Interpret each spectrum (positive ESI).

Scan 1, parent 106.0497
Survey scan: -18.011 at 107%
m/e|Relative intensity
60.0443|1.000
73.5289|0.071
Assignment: Likely formula C3H7NO3 ([M+H]+, ion C3H8NO3+). A better scan would help confirm this. It comes off at 14.5 min. Energy setting: 50.
Fragment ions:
60.0443 C2H6NO+
Chance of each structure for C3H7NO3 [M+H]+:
SERINE, NC(CO)C(=O)O 0.10
2-amino-2-hydroxypropanoic acid, CC(N)(O)C(=O)O 0.03
Hydroxyalanine, CC(NO)C(=O)O 0.03
not listed 0.84

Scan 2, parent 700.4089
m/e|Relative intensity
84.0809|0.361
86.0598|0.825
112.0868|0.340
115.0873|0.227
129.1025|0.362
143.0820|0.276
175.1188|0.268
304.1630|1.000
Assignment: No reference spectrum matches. No confident formula. By mass alone: 129.1025 C6H13N2O+, 112.0868 C5H10N3+, 86.0598 C4H8NO+, 84.0809 C5H10N+. Often a marker: 84.0809 (lysine or pipecolate immonium); isomers are possible. The spectrum may be mixed. It comes off at 14.6 min. Energy setting: 50.

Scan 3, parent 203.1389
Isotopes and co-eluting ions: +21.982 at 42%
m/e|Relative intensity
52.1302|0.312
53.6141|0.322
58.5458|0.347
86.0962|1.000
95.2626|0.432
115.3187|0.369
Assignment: Composition C9H19N2O3+; not identified further. A better scan would help confirm this. Much of the strong signal is not assigned to this ion. It comes off at 14.6 min. Energy setting: 50.

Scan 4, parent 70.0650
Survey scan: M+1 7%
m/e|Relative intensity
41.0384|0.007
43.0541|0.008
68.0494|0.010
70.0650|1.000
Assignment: Composition C4H8N+; not identified further. Possibly formed in the source. It comes off at 14.6 min. Energy setting: 50.
Fragment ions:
70.0650 precursor
43.0541 C3H7+
41.0384 C3H5+

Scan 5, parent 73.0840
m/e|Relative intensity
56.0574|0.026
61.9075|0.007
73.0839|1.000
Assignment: Composition C4H10N+; not identified further. What was isolated is the M+1 isotope of that ion. It comes off at 14.6 min. Energy setting: 50.

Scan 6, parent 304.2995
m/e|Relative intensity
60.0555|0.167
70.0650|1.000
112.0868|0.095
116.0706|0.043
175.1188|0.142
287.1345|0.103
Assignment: Tentatively Benzododecinium, CCCCCCCCCCCC[N+](C)(C)Cc1ccccc1 or a related isomer (C21H38N, [M]+). The spectrum may be mixed. It comes off at 14.6 min. Energy setting: 50.
Fragment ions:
70.0650 C4H8N+
Chance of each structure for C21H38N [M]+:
Benzododecinium, CCCCCCCCCCCC[N+](C)(C)Cc1ccccc1 0.68
not listed 0.32

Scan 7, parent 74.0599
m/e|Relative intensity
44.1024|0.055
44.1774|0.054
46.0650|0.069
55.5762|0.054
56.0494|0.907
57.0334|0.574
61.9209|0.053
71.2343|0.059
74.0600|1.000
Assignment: Composition C3H8NO+; not identified further. Possibly formed in the source. It comes off at 14.6 min. Energy setting: 50.
Fragment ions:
74.0600 precursor
57.0334 C3H5O+
56.0494 C3H6N+
46.0650 C2H8N+

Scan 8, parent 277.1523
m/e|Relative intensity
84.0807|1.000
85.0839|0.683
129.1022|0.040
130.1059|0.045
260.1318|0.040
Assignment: Ion formula probably C13H22N2NaO3+. This ion alone may not settle the call. The spectrum may be mixed. It comes off at 14.6 min. Energy setting: 50.
Fragment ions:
129.1022 C6H13N2O+
84.0807 C5H10N+

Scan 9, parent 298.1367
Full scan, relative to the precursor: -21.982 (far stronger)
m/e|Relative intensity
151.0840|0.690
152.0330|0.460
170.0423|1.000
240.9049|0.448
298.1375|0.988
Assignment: Ion formula probably C11H21N3NaO5+. It comes off at 14.6 min. Energy setting: 50.
Fragment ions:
298.1375 precursor
170.0423 C5H9NNaO4+
151.0840 C6H12N2NaO+

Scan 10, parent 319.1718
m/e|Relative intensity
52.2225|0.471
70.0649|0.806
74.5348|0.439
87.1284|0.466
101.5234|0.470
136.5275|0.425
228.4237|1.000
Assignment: Composition C11H23N6O5+; not identified further. A better scan would help confirm this. Much of the strong signal is not assigned to this ion. It comes off at 14.6 min. Energy setting: 50.

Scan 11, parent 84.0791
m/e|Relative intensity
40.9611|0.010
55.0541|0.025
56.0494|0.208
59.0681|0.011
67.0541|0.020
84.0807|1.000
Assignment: Likely formula C5H9N ([M+H]+, ion C5H10N+). It comes off at 14.6 min. Energy setting: 50.
Fragment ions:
84.0807 precursor
67.0541 C5H7+
56.0494 C3H6N+
55.0541 C4H7+
Chance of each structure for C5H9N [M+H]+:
Pentanenitrile, CCCCC#N 0.11
2-ethyl-3-methyl-2H-azirine, CCC1N=C1C 0.05
2-Methylbutyronitrile, CCC(C)C#N 0.05
not listed 0.79

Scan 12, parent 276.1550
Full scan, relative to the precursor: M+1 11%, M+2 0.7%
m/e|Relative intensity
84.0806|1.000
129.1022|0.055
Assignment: Tentatively lysylglutamic acid, NCCCCC(N)C(=O)NC(CCC(=O)O)C(=O)O or a related isomer (C11H21N3O5, [M+H]+). It comes off at 14.6 min. Energy setting: 50.
Fragment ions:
129.1022 C6H13N2O+
84.0806 C5H10N+
Chance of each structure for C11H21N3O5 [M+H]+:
lysylglutamic acid, NCCCCC(N)C(=O)NC(CCC(=O)O)C(=O)O 0.54
gamma-Glutamyllysine, NCCCCC(NC(=O)CCC(N)C(=O)O)C(=O)O 0.03
not listed 0.43

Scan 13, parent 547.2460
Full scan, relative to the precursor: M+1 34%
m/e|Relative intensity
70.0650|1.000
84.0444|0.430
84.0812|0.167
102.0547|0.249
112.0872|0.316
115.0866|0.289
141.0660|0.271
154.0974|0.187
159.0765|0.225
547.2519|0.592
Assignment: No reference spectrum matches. Ranked ion formulas (unconfirmed): C19H39N4O14+, score 0.11; C20H35N8O10+, score 0.11. By mass alone: 159.0765 C6H11N2O3+, 154.0974 C7H12N3O+, 141.0660 C6H9N2O2+, 115.0866 C5H11N2O+, 112.0872 C5H10N3+, 102.0547 C4H8NO2+, 84.0444 C4H6NO+, 70.0650 C4H8N+. Often a marker: 84.0444 (glutamate or glutamine fragment), 70.0650 (proline immonium); isomers are possible. It comes off at 14.6 min. Energy setting: 50.

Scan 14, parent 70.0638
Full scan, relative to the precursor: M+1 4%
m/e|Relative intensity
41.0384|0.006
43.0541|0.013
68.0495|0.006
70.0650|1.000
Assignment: Ion formula probably C4H8N+. It comes off at 14.6 min. Energy setting: 50.
Fragment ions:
70.0650 precursor
43.0541 C3H7+
41.0384 C3H5+

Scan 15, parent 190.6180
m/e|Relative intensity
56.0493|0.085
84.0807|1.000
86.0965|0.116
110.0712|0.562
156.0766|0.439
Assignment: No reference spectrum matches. No confident formula. It comes off at 14.6 min. Energy setting: 50.

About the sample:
Acquired on: Thermo Orbitrap Exploris 240
This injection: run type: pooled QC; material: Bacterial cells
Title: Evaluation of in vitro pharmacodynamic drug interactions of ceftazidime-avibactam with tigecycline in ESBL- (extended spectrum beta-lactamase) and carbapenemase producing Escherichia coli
